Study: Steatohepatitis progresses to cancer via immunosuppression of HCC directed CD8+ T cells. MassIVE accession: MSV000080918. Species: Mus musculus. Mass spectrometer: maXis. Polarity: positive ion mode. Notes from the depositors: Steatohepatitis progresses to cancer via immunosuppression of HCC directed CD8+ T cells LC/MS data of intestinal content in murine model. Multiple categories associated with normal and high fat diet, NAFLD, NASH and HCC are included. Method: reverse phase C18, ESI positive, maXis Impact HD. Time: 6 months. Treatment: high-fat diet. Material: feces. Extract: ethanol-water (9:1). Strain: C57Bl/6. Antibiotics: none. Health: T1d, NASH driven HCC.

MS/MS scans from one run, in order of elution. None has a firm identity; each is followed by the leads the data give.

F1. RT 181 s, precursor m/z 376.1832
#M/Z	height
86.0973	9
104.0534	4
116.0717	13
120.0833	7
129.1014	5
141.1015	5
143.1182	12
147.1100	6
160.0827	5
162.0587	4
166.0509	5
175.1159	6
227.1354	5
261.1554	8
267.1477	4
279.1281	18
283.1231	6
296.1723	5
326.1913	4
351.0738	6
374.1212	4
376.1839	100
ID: Best ion formula, uncertain: C17H27N3NaO5+. Another ion of the same compound would help confirm this.

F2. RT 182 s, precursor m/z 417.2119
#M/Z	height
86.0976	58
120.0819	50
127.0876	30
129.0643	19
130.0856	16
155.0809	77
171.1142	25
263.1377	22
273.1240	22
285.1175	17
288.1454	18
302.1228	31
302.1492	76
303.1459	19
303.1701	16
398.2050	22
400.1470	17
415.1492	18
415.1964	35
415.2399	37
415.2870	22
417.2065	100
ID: Unassigned.

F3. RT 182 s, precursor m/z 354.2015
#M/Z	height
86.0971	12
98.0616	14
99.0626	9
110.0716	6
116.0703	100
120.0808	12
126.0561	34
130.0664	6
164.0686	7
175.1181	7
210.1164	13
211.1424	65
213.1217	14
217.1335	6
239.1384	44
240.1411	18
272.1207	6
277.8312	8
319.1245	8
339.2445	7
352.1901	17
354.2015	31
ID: Best ion formula, uncertain: C17H28N3O5+. This scan alone may not settle the call.

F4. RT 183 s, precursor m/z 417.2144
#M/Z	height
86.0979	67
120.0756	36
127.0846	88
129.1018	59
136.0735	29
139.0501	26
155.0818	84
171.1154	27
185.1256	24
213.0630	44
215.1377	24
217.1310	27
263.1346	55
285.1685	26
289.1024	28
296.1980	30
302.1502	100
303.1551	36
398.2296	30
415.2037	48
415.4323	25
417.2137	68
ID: Small ions: 139.0501 C6H7N2O2+, 129.1018 C6H13N2O+.

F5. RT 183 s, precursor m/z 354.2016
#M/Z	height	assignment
86.0986	10
98.0585	14
110.0728	7
116.0703	100	C5H10NO2+
120.0835	11
126.0537	29
129.0543	6	C6H9O3+
166.0616	6	C7H8N3O2+ (C10H20O3 lost)
211.1437	76	C11H19N2O2+ (C6H9NO3 lost)
212.1414	6
213.1236	17	C10H17N2O3+ (C7H11NO2 lost)
239.1354	38
244.1561	6
246.1154	6
313.3140	6
334.1381	8
335.1512	6
337.1385	7
346.1488	7
352.1467	7
352.2202	9
354.2003	20	precursor
ID: Likely formula C17H27N3O5 ([M+H]+, ion C17H28N3O5+). This scan alone may not settle the call.

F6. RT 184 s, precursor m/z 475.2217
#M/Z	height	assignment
84.0486	10
86.0933	10
120.0800	25	C8H10N+
136.0758	10	C8H10NO+
183.1570	10
185.1263	13
189.1119	9	C9H17O4+
215.1346	10
219.0764	13	C11H11N2O3+
229.1537	100	C11H21N2O3+
243.1342	16	C11H19N2O4+
336.1422	12	C17H22NO6+ (C3H13N3OS lost)
372.1820	10	C18H30NO5S+ (C2H5N3O2 lost)
404.2325	10
412.1596	12
428.6739	9
471.7216	9
472.1877	12
472.2996	13
473.2358	20
473.2924	14
475.2219	18	precursor
ID: Likely formula C20H34N4O7S ([M+H]+, ion C20H35N4O7S+). This scan alone may not settle the call.
Chance of each structure for C20H34N4O7S [M+H]+: CCC(C)C(NC(=O)C1CCCN1C(=O)C(CCSC)NC(=O)C(N)CC(=O)O)C(=O)O (in silico), p=7% | CSCCC(NC(=O)C(N)CC(=O)O)C(=O)N1CCCC1C(=O)NC(CC(C)C)C(=O)O (in silico), p=3% | not listed, p=90%

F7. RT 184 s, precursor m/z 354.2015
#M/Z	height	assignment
86.0972	10	C5H12N+
98.0582	16
110.0742	7
116.0697	100	C5H10NO2+
120.0792	16
126.0544	21	C6H8NO2+
129.0566	9
144.0872	7
211.1429	68	C11H19N2O2+ (C6H9NO3 lost)
212.1447	11
213.1258	12
221.0894	8
239.1361	65
240.1383	9
240.1668	8
276.1373	8
277.1355	11
317.1209	7
337.2306	7
347.1907	7
352.2199	13
354.2024	21	precursor
ID: Likely formula C17H27N3O5 ([M+H]+, ion C17H28N3O5+). This scan alone may not settle the call.

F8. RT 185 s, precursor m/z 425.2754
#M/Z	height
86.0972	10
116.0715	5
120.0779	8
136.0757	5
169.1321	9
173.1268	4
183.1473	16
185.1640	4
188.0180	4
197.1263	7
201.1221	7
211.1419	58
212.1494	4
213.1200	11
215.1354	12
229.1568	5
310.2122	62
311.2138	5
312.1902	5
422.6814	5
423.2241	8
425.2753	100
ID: Best ion formula, uncertain: C21H37N4O5+. This scan alone may not settle the call.

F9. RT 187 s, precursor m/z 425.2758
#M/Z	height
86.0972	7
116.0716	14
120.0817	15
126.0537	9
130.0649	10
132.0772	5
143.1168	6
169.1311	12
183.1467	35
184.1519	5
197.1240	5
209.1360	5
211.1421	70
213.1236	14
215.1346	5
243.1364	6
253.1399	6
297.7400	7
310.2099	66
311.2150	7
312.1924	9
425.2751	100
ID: Best ion formula, uncertain: C21H37N4O5+. This scan alone may not settle the call.

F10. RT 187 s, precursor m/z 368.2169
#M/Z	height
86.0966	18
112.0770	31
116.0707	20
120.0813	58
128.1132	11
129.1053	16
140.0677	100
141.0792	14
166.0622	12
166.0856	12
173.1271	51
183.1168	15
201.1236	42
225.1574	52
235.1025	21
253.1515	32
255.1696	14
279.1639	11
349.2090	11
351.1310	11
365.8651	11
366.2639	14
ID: Likely formula C18H29N3O5 ([M+H]+, ion C18H30N3O5+).

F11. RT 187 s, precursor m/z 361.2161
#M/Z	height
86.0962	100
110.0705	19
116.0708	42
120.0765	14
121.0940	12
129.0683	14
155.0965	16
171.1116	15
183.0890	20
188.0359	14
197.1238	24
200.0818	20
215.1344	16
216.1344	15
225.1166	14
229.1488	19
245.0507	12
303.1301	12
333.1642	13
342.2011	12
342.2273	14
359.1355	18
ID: Small ions: 116.0708 C5H10NO2+, 110.0705 C5H8N3+, 86.0962 C5H12N+.

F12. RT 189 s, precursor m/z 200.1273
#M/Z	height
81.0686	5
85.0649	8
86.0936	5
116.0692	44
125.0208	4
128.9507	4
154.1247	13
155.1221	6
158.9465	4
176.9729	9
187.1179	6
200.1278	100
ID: Composition C10H18NO3+; not identified further. This scan alone may not settle the call.

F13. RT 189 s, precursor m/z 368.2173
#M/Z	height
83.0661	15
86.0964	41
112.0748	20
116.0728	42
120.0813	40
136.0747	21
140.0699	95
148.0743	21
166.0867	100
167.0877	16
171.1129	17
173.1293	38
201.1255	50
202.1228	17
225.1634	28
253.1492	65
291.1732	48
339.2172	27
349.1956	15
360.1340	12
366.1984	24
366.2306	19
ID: Likely formula C18H29N3O5 ([M+H]+, ion C18H30N3O5+).

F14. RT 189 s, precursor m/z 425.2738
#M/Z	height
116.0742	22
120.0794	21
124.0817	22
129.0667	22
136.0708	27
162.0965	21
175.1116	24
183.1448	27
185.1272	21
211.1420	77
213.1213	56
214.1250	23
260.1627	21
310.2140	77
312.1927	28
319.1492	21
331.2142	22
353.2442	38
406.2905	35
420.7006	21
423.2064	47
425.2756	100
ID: Best ion formula, uncertain: C21H37N4O5+. This scan alone may not settle the call.

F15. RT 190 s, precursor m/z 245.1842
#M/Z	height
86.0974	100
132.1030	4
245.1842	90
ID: Composition C12H25N2O3+; not identified further. This scan alone may not settle the call.

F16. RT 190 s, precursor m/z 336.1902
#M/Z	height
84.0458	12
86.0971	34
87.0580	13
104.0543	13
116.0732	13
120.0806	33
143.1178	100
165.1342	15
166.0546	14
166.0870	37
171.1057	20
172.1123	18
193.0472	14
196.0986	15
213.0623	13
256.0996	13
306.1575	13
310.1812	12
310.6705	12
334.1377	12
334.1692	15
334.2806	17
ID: Best ion formula, uncertain: C17H26N3O4+.

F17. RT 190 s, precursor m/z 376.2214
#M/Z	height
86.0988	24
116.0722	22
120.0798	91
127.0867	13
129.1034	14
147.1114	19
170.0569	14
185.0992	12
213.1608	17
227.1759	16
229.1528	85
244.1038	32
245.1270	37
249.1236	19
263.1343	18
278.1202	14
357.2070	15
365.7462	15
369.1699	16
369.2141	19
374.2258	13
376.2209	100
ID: Likely formula C20H29N3O4 ([M+H]+, ion C20H30N3O4+).

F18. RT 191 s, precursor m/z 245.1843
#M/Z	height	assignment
86.0969	69	C5H12N+ (C7H13NO3 lost)
104.0550	3
126.1245	3
132.0999	12
143.0011	3
165.0582	4
165.0922	3
199.1805	7	C11H23N2O+ (CH2O2 lost)
204.0258	3
206.0231	3
207.8883	4
209.0776	3
209.1131	7
209.1547	3
211.7872	4
215.0983	3
217.0514	3
217.1904	5	C11H25N2O2+ (CO lost)
245.1860	100	precursor
ID: Best ion formula, uncertain: C12H25N2O3+. Class: Carboxylic acids and derivatives.
Chance of each structure for C12H24N2O3 [M+H]+: Leucylleucine, CC(C)CC(N)C(=O)NC(CC(C)C)C(=O)O, p=10% | H-Leu-Ile-OH, CCC(C)C(NC(=O)C(N)CC(C)C)C(=O)O, p=3% | not listed, p=87%

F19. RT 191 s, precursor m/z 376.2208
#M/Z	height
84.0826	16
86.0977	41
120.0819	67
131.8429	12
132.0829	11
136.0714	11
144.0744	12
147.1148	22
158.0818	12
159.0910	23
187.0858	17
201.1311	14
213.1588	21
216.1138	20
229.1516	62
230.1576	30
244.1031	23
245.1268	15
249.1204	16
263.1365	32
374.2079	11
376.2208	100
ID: Best ion formula, uncertain: C20H30N3O4+. This scan alone may not settle the call.

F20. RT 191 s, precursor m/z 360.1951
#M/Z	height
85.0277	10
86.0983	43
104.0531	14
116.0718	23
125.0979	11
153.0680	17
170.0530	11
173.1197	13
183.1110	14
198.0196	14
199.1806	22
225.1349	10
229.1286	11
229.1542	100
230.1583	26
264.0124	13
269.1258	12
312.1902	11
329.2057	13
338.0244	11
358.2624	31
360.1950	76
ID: Best ion formula, uncertain: C16H30N3O4S+. This scan alone may not settle the call.

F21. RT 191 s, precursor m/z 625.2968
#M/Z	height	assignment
120.0815	37	C8H10N+
136.0760	27	C8H10NO+
159.0916	13	C10H11N2+
187.1070	88	C8H15N2O3+
199.1101	14	C12H13N3+•
207.1022	14
217.0978	14
229.1524	64
235.1077	25	C12H15N2O3+
255.1128	12	C15H15N2O2+
287.1235	13
292.1261	18
308.1425	13	C23H18N+
392.2130	22	C15H30N5O7+
398.1706	13	C21H24N3O5+
411.1952	19
439.2020	12	C28H27N2O3+ (C3H14N4O5 lost)
513.3152	14
585.8306	11
622.0282	17
623.3221	12
625.2999	100	precursor
ID: Best ion formula, uncertain: C31H41N6O8+.

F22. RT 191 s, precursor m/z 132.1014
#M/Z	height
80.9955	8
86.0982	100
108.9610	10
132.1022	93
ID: Composition C6H14NO2+; not identified further.
